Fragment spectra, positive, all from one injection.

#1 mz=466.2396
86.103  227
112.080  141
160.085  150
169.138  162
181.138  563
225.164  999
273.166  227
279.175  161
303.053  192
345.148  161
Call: Ion C23H36N3O5S+, likely [M+H]+ of C23H35N3O5S; structure open. Estimated probability 0.86. Retention time: 277 s.
Peak formulas, by exact mass: m/z 225.164 C17H21+

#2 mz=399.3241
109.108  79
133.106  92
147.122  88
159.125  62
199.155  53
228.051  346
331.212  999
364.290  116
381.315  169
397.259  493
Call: Best ion formula, uncertain: C22H43N2O4+. This ion alone may not settle the call. Much of the strong signal is not assigned to this ion. Retention time: 280 s.

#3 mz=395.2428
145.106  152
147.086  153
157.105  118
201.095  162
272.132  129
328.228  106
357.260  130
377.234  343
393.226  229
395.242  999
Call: Best ion formula, uncertain: C20H36NaO6+. Retention time: 281 s.

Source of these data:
Sample origin: Mus musculus
MS platform: impact
Preparation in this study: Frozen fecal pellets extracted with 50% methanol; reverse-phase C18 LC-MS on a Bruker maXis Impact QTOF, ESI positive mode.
Sample metadata: latitude and longitude as deposited: 32.84 N, 117.26 W; treatment: Trypanosoma cruzi infection (CL+Luc); health: Chagas disease (infected); method: LC-MS C18 positive ESI, maXis Impact; material: feces; infection phase: post; extract: 50% methanol; time: day 28 post-infection
Keywords: Chagas, fecal, Trypanosoma cruzi
